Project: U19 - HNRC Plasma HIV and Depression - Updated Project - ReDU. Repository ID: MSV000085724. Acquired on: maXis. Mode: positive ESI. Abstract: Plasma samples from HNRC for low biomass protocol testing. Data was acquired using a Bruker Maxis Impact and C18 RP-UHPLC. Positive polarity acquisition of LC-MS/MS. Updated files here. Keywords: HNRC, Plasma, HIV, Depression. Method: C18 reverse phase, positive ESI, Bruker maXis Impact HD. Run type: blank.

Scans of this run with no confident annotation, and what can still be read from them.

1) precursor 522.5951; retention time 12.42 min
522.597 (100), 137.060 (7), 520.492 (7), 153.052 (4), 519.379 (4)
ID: Best ion formula, uncertain: C36H76N+.

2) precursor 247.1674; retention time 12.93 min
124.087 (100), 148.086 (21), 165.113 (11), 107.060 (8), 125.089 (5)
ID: Best ion formula, uncertain: C12H19N6+. Confidence 0.74.
Assigned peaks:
- 107.060: C6H7N2+
- 124.087: C6H10N3+
- 165.113: C8H13N4+ (loss of C4H6N2)

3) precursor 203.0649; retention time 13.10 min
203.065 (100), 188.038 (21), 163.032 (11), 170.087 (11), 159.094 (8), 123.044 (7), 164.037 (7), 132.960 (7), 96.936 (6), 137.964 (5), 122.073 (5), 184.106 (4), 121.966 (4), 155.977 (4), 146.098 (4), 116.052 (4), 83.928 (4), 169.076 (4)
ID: Best ion formula, uncertain: C11H11N2S+. The call may need more than this one scan.

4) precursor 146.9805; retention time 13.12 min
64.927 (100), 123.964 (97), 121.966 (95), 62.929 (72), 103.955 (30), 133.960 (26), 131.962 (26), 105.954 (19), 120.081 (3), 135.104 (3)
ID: Reads as inorganic or metal-containing ion. Confidence 0.80.

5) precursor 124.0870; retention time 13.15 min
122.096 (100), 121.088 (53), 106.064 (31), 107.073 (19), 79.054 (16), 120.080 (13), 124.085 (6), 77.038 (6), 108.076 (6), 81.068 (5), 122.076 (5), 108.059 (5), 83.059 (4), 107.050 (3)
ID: Composition C6H10N3+; not identified further. May be an in-source fragment. Some main peaks are unassigned, so the spectrum may be mixed.

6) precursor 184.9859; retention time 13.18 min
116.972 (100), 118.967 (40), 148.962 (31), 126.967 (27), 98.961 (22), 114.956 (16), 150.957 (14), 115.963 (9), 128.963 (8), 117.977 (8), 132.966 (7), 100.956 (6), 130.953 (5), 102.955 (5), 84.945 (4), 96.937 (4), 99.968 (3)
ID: Reads as inorganic or metal-containing ion. Confidence 0.80.

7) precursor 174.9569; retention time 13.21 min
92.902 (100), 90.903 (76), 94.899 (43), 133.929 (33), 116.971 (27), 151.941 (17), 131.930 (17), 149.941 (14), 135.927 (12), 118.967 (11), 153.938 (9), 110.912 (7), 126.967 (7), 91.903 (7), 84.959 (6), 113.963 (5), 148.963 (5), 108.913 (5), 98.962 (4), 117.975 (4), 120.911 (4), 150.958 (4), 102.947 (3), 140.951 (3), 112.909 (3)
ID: Reads as inorganic or metal-containing ion. Confidence 0.80.

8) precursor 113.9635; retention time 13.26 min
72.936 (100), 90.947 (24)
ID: Probably not a sample metabolite as such: iron adduct ion, FeC2H4NO+. Confidence 0.97.

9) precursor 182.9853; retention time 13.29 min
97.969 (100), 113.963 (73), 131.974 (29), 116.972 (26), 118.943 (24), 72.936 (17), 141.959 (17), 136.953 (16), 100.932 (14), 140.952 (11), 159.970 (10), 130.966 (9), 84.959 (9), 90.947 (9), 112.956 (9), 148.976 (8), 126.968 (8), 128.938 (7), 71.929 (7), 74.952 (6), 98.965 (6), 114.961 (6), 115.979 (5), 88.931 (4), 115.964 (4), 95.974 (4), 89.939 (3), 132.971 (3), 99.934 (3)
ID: Reads as inorganic or metal-containing ion. Confidence 0.80.

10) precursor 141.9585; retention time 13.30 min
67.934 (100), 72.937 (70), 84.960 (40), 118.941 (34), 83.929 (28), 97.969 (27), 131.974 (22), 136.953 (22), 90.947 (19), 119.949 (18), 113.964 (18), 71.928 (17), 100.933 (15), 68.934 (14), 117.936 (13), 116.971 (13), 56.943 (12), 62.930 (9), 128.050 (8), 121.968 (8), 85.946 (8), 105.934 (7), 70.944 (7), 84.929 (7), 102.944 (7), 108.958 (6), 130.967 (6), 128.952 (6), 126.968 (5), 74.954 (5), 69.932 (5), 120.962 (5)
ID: Reads as inorganic or metal-containing ion. Confidence 0.80.

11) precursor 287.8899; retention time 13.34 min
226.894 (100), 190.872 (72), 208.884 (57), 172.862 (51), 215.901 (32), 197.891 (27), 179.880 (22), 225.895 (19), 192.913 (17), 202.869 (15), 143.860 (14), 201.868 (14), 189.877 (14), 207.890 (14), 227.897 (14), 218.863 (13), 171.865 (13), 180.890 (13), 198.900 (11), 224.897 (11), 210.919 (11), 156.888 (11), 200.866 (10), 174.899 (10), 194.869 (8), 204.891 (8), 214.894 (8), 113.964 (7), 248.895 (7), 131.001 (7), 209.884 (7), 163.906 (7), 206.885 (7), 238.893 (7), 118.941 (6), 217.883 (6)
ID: Reads as inorganic or metal-containing ion. Confidence 0.80.

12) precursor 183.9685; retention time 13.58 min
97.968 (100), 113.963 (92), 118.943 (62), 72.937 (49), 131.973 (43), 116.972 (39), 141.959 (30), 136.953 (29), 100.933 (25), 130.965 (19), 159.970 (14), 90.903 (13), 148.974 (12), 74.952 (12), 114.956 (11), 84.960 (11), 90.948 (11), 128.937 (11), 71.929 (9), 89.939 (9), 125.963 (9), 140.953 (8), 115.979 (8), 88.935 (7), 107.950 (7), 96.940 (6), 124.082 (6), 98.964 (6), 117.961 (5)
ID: Reads as inorganic or metal-containing ion. Confidence 0.80.

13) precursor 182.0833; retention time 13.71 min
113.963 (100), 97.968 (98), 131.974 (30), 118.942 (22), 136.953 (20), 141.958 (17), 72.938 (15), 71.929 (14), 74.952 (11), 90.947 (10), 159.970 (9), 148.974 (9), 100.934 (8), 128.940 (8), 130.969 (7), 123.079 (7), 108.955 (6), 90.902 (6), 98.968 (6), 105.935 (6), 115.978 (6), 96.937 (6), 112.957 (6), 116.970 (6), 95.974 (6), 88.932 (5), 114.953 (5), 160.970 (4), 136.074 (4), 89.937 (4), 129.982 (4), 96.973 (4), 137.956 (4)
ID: Reads as inorganic or metal-containing ion. Confidence 0.80.

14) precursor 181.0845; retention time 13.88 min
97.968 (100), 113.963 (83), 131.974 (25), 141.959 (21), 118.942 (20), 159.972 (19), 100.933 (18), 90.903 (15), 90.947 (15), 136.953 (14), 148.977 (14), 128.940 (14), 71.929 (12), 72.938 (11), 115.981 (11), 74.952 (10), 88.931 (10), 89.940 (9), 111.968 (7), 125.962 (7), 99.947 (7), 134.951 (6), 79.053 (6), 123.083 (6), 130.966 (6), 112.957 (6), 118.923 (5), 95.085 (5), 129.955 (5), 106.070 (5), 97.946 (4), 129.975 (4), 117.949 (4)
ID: Reads as inorganic or metal-containing ion. Confidence 0.80.
